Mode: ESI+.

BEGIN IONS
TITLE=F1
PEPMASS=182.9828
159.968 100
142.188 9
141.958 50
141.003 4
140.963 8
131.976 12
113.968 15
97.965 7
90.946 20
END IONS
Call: Likely inorganic or metal-containing ion. Elutes at 0.3 min.

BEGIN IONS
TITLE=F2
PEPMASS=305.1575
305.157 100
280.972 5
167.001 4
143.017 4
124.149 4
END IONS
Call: The ion is C12H26NaO7+. Another ion of the same compound would help confirm this. Elutes at 2.2 min.

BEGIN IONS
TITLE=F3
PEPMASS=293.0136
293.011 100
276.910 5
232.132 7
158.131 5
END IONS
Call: The ion is C9H10N4NaO2S2+. Another ion of the same compound would help confirm this. Elutes at 2.5 min.

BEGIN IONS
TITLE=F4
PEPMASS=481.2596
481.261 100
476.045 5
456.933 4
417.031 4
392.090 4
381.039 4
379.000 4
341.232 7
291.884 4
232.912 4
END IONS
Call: The ion is C20H42NaO11+. Another ion of the same compound would help confirm this. Elutes at 2.5 min.

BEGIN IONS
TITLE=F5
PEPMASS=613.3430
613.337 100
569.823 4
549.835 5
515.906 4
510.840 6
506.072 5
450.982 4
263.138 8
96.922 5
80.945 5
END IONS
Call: Ion formula probably C26H54NaO14+. Another ion of the same compound would help confirm this. Elutes at 2.7 min.

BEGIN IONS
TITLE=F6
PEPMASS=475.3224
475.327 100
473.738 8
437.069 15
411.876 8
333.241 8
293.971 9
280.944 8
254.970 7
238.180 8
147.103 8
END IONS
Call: Ion formula probably C24H44N4NaO4+. Another ion of the same compound would help confirm this. Elutes at 2.7 min.

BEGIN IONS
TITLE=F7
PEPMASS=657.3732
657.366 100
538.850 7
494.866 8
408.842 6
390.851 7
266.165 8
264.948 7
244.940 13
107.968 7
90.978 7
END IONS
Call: Ion formula probably C28H58NaO15+. Another ion of the same compound would help confirm this. Elutes at 2.7 min.

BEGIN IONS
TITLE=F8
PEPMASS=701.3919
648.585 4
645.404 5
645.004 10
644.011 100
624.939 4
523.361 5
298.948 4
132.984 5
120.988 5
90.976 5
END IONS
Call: Ion formula probably C30H62NaO16+. Another ion of the same compound would help confirm this. Much of the strong signal is not assigned to this ion. Elutes at 2.8 min.

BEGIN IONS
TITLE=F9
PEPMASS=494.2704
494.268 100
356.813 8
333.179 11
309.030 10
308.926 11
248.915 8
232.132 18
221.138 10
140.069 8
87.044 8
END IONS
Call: Ion formula probably C26H40NO8+. Another ion of the same compound would help confirm this. Elutes at 2.9 min.

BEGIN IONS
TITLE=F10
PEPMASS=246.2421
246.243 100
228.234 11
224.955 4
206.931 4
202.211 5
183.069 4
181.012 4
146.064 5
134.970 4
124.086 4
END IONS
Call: The ion is C14H32NO2+. A better scan would help confirm this. Elutes at 3.3 min.

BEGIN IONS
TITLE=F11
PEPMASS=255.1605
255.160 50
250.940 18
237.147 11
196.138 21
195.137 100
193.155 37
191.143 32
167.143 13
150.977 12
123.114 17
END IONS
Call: C14H23O4+; most likely C14H22O4 as [M+H]+. No structure assigned. A better scan would help confirm this. Elutes at 3.6 min.
Fragment ions: 255.160 C14H23O4+ (precursor); 237.147 C14H21O3+ loss of H2O; 195.137 C12H19O2+ loss of C2H4O2; 191.143 C13H19O+ loss of CH2O2 + H2O; 167.143 C11H19O+ loss of C3H4O3

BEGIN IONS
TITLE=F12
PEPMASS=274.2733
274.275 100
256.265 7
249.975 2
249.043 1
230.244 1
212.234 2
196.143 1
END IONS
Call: The ion is C16H36NO2+. A better scan would help confirm this. Elutes at 3.7 min.
Fragment ions: 274.275 C16H36NO2+ (precursor); 256.265 C16H34NO+ loss of H2O
Ranked candidates: Palmitic acid, CCCCCCCCCCCCCCCC(=O)O as [M+NH4]+ (0.30); Lauryldiethanolamine, CCCCCCCCCCCCN(CCO)CCO as [M+H]+ (0.03); something else (0.67)

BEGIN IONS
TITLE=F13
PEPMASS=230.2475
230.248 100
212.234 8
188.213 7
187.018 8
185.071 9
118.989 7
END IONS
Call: Ion formula probably C14H32NO+. Elutes at 3.7 min.

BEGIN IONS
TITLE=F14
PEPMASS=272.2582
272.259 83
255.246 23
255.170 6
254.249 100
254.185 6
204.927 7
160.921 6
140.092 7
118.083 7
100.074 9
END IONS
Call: The ion is C16H34NO2+. A better scan would help confirm this. Elutes at 3.7 min.
Fragment ions: 272.259 C16H34NO2+ (precursor); 254.249 C16H32NO+ loss of H2O; 100.074 C5H10NO+ loss of C11H24O
Ranked candidates for C16H33NO2 [M+H]+: 3-dehydrohexadecasphinganine, CCCCCCCCCCCCCC(=O)C(N)CO (0.13); 2-hydroxy-N-methylpentadecanamide, CCCCCCCCCCCCCC(O)C(=O)NC (0.03); something else (0.84)

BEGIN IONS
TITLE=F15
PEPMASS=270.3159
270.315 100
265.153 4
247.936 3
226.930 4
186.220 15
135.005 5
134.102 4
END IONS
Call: The ion is C18H40N+. Elutes at 4.1 min.

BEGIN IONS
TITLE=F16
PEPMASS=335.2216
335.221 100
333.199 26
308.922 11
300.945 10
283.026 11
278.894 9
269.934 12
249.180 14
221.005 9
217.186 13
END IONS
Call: Ion formula probably C18H32NaO4+. A better scan would help confirm this. Elutes at 4.2 min.

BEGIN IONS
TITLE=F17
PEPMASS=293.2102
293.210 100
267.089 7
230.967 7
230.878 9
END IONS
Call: The ion is C18H29O3+. A better scan would help confirm this. Elutes at 4.4 min.

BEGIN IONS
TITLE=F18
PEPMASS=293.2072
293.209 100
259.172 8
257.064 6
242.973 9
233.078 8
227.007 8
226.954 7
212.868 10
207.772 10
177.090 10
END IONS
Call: Ion formula probably C16H30NaO3+. Another ion of the same compound would help confirm this. Elutes at 4.4 min.

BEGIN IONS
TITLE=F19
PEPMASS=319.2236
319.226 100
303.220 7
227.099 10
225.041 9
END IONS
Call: Ion formula probably C20H31O3+. A better scan would help confirm this. Elutes at 4.6 min.

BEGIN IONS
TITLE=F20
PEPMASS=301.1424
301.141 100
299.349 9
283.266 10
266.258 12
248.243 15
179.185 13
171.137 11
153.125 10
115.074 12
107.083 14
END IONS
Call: Ion formula probably C16H22NaO4+. A better scan would help confirm this. Elutes at 4.7 min.

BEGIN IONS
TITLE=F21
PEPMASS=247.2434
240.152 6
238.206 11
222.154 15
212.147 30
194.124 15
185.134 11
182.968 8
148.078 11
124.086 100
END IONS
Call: Ion formula probably C18H31+. May be an in-source fragment. Much of the strong signal is not assigned to this ion. Elutes at 4.7 min.

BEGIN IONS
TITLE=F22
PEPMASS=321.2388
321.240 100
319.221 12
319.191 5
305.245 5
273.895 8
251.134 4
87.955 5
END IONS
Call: Ion formula probably C20H33O3+. A better scan would help confirm this. Elutes at 4.8 min.

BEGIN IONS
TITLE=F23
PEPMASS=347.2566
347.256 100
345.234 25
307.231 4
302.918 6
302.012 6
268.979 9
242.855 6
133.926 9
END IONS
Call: Ion formula probably C22H35O3+. Another ion of the same compound would help confirm this. Elutes at 5.0 min.

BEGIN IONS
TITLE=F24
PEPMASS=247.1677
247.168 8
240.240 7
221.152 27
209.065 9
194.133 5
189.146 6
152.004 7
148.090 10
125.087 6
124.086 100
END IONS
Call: Ion formula probably C12H19N6+. A better scan would help confirm this. Elutes at 5.1 min.
Fragment ions: 247.168 C12H19N6+ (precursor); 221.152 C10H17N6+ loss of C2H2; 124.086 C6H10N3+ loss of C6H9N3

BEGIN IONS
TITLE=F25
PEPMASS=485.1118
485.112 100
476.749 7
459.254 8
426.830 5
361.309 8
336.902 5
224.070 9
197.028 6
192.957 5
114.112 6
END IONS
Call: Ion formula probably C23H21F3N2NaO3S+. Another ion of the same compound would help confirm this. Elutes at 5.1 min.

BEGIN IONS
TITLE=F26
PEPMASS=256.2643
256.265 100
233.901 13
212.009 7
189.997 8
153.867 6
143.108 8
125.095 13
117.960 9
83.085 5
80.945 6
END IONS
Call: Ion formula probably C16H34NO+. A better scan would help confirm this. Elutes at 5.2 min.

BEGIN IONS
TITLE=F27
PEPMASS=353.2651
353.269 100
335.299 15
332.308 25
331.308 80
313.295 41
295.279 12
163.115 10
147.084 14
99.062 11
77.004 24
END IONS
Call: Formula: undetermined. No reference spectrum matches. Elutes at 5.2 min.

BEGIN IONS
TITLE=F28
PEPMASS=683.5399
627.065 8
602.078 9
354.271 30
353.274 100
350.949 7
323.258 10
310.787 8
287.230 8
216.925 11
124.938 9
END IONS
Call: Ion formula probably C38H76NaO8+. A better scan would help confirm this. Much of the strong signal is not assigned to this ion. Elutes at 5.2 min.

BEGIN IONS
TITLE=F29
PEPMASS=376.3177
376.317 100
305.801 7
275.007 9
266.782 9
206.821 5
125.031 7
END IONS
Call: Ion formula probably C24H42NO2+. A better scan would help confirm this. Elutes at 5.3 min.

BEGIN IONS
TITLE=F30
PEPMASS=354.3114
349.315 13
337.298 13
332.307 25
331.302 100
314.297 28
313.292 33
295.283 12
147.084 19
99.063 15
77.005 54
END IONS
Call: Formula: undetermined. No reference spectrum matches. Elutes at 5.3 min.

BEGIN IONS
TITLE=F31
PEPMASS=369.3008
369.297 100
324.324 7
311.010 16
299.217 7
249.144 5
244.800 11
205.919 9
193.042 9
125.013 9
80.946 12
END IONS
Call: Ion formula probably C20H42NaO4+. Another ion of the same compound would help confirm this. Elutes at 5.3 min.

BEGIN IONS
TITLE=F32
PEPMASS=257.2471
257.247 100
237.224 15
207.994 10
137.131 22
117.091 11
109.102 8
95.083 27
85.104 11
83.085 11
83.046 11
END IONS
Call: C16H33O2+; most likely C16H32O2 as [M+H]+. No structure assigned. Elutes at 5.4 min.

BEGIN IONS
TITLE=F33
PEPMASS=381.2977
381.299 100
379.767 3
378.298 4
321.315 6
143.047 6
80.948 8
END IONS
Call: The ion is C21H42NaO4+. Another ion of the same compound would help confirm this. Elutes at 5.5 min.

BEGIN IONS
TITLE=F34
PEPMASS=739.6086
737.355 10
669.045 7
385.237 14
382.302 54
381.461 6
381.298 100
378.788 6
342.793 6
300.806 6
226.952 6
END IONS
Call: The ion is C42H84NaO8+. A better scan would help confirm this. Elutes at 5.5 min.

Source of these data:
Acquired on: maXis
Study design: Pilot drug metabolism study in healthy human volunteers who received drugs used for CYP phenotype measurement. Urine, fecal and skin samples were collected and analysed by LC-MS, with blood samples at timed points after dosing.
Run type: blank
Data set: DrugMetabolism
Keywords: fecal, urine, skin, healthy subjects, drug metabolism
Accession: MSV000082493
